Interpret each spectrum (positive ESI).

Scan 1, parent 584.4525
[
55.0552 26% C4H7+
67.0551 75% C5H7+
69.0708 31% C5H9+
79.0550 28% C6H7+
81.0706 100% C6H9+
83.0863 24% C6H11+
91.0549 35% C7H7+
93.0705 46% C7H9+
95.0861 50% C7H11+
105.0704 28% C8H9+
107.0861 34% C8H11+
109.1017 23% C8H13+
119.0859 30% C9H11+
121.1015 19% C9H13+
133.1014 25% C10H13+
159.1170 17% C12H15+
243.1594 24% C13H23O4+
269.1744 19% C15H25O4+
287.1851 43% C15H27O5+
337.2740 54% C21H37O3+
505.3893 71% C31H53O5+
549.4153 34% C33H57O6+
]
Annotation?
C33H62NO7+; most likely C33H58O7 as [M+NH4]+. No structure assigned. Confidence 0.77. CE 27.5.

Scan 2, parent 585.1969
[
67.0550 3%
69.0342 2%
81.0342 4% C5H5O+
85.0291 5% C4H5O2+
109.0286 2%
127.0394 2%
267.1381 3%
277.0865 3%
280.0728 5%
281.0815 4% C17H13O4+
293.0809 28% C18H13O4+
294.0887 9%
295.0963 4%
319.1326 4%
337.1435 100% C21H21O4+
]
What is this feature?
C30H33O12+; most likely C30H32O12 as [M+H]+. No structure assigned. Confidence 0.78. CE 27.5.

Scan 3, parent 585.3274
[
55.0552 6% C4H7+
57.0708 31% C4H9+
67.0551 13% C5H7+
69.0344 22% C4H5O+
69.0707 6% C5H9+
71.0864 22% C5H11+
81.0342 39% C5H5O+
81.0706 17% C6H9+
83.0862 10% C6H11+
85.0291 15% C4H5O2+
85.1019 11% C6H13+
95.0861 23% C7H11+
97.0290 32% C5H5O2+
99.0446 5% C5H7O2+
109.0289 19% C6H5O2+
109.1017 10% C8H13+
127.0393 29% C6H7O3+
145.0497 14% C6H9O4+
167.0342 18% C8H7O4+
185.0447 100% C8H9O5+
239.2370 26% C16H31O+
383.2796 48% C22H39O5+
]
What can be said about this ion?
Best ion formula, uncertain: C30H49O11+. Confidence 0.57. CE 27.5.

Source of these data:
Study organism: Pleuropterus multiflorus
MS platform: Q Exactive
Project: Reference metabolome of Pleuropterus multiflorus, several tissues, redundant spectra removed
